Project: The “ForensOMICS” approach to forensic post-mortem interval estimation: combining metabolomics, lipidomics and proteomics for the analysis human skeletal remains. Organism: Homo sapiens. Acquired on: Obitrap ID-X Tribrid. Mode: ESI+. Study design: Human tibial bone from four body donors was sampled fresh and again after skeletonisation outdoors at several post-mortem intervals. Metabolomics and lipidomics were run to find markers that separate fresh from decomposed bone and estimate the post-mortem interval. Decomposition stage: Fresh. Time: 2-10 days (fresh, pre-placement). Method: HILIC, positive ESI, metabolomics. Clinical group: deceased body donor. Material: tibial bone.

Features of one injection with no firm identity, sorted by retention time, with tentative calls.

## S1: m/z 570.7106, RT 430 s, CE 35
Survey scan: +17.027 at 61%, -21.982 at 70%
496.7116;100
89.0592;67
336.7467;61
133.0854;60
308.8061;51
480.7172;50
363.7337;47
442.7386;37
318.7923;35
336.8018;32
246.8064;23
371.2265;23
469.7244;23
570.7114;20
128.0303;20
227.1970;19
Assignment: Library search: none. No confident formula.

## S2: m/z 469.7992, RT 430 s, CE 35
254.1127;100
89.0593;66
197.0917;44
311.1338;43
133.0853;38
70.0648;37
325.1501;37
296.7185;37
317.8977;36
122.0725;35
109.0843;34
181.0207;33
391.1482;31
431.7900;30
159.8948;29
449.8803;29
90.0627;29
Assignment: Reads as inorganic or metal-containing ion. A better scan would help confirm this. Estimated probability 0.78. The spectrum may be mixed.

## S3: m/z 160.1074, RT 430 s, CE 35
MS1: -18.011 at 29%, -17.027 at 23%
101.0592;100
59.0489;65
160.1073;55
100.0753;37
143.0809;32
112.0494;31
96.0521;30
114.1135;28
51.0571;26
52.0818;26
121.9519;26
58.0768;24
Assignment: Main product ions: 101.0592 C5H9O2+, 100.0753 C5H10NO+, 59.0489 C3H7O+. Tentatively delta-guanidinovaleric acid, N=C(N)NCCCCC(=O)O (C6H13N3O2, [M+H]+). Estimated probability 0.57.
Possible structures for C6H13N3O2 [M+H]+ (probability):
delta-guanidinovaleric acid, N=C(N)NCCCCC(=O)O 57%
Guanidinobutyric acid methyl ester, COC(=O)CCCNC(=N)N 9%
not listed 34%

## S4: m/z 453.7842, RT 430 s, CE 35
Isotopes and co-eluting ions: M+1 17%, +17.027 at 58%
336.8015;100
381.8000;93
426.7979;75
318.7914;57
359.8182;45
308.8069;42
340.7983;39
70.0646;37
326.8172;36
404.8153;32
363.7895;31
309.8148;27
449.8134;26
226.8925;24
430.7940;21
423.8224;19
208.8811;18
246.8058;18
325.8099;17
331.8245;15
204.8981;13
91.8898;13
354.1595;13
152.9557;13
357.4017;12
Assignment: Reads as inorganic or metal-containing ion. Estimated probability 0.80.

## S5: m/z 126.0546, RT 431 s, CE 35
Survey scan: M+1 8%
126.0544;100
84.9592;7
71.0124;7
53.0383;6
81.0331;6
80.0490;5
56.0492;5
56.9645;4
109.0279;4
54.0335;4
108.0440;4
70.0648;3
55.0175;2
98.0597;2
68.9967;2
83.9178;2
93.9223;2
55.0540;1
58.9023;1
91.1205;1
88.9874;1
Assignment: Fragment formulas: 71.0124 C3H3O2+, 53.0383 C4H5+. Ion C6H8NO2+, likely [M+H]+ of C6H7NO2; structure open. Estimated probability 0.78.
Possible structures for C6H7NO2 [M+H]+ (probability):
7-methyl-4H-1,4-oxazepin-5-one, CC1=CC(=O)NC=CO1 9%
2-methyl-4H-1,4-oxazepin-5-one, CC1=CNC(=O)C=CO1 6%
Cc1occc(=O)c1N (in silico) 4%
2-methyl-1,4-oxazepin-6-ol, CC1=CN=CC(O)=CO1 3%
Cc1c(N)occc1=O (in silico) 3%
not listed 75%

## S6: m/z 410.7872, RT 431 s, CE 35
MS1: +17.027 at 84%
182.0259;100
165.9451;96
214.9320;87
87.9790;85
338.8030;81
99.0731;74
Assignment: Reads as inorganic or metal-containing ion. Estimated probability 0.65.

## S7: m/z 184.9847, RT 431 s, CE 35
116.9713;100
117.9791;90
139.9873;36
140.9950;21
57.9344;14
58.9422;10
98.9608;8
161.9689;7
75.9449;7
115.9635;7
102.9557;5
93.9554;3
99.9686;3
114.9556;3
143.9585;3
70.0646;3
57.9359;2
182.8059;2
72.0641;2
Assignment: Reads as inorganic or metal-containing ion. Estimated probability 0.80.

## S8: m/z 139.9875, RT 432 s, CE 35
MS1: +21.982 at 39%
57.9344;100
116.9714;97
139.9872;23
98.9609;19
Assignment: Reads as inorganic or metal-containing ion. Estimated probability 0.80.

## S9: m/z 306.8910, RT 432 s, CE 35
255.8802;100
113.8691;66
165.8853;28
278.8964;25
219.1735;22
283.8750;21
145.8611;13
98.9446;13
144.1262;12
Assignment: Reads as inorganic or metal-containing ion. Estimated probability 0.80.

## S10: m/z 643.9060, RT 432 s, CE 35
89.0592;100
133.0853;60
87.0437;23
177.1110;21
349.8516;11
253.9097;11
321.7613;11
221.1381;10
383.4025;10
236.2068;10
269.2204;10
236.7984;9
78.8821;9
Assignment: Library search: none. No confident formula. The spectrum may be mixed.

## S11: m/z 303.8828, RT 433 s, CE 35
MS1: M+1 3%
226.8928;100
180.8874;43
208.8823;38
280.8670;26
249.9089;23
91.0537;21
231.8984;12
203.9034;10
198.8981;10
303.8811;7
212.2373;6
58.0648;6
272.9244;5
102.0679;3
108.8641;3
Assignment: Reads as inorganic or metal-containing ion. Estimated probability 0.80.

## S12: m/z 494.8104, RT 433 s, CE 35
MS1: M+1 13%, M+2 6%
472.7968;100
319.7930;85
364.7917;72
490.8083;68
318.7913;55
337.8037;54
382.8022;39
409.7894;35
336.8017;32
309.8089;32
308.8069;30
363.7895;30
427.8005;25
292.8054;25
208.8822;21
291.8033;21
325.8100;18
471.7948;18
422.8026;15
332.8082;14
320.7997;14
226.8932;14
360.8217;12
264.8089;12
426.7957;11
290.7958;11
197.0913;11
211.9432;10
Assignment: Reads as inorganic or metal-containing ion. Estimated probability 0.80.

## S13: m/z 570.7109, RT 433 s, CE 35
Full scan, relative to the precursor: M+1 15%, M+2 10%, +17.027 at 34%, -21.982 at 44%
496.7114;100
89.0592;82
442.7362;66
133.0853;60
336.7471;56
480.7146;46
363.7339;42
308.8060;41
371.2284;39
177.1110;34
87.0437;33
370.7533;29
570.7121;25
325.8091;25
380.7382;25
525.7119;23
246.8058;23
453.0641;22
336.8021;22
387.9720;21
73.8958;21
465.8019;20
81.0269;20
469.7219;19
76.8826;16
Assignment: Reads as inorganic or metal-containing ion. Estimated probability 0.65.

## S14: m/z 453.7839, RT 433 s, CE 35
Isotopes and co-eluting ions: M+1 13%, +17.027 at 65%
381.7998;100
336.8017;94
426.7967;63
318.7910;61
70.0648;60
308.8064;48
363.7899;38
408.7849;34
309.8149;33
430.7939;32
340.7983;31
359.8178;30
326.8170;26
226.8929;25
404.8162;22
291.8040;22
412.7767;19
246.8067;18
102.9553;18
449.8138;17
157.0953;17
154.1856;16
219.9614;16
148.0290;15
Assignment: Reads as inorganic or metal-containing ion. Estimated probability 0.80.

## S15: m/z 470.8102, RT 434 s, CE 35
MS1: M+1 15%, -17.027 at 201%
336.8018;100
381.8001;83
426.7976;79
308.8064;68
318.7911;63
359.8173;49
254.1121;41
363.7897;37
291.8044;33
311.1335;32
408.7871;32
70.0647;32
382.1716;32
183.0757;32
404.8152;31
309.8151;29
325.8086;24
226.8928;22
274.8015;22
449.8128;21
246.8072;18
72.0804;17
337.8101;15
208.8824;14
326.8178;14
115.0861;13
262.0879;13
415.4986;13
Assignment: Reads as inorganic or metal-containing ion. Estimated probability 0.80.

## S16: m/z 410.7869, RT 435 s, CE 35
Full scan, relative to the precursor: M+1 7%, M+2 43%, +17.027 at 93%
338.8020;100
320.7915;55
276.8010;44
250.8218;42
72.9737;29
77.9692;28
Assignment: Reads as inorganic or metal-containing ion. A better scan would help confirm this. Estimated probability 0.78.

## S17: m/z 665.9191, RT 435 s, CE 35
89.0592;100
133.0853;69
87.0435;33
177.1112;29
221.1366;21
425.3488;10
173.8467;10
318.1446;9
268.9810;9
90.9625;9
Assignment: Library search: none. No confident formula. The spectrum may be mixed.

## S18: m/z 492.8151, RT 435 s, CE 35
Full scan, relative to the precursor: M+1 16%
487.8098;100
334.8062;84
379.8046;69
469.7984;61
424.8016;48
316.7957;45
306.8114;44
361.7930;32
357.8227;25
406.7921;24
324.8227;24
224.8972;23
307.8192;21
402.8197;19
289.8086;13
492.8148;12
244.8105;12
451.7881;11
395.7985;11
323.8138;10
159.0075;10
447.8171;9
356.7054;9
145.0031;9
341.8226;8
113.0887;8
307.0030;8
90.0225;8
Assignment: Reads as inorganic or metal-containing ion. Estimated probability 0.80.

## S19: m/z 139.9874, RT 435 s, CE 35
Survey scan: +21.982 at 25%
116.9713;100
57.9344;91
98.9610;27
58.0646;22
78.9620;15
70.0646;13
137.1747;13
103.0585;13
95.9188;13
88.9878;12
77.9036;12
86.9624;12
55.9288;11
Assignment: Reads as inorganic or metal-containing ion. A better scan would help confirm this. Estimated probability 0.78.
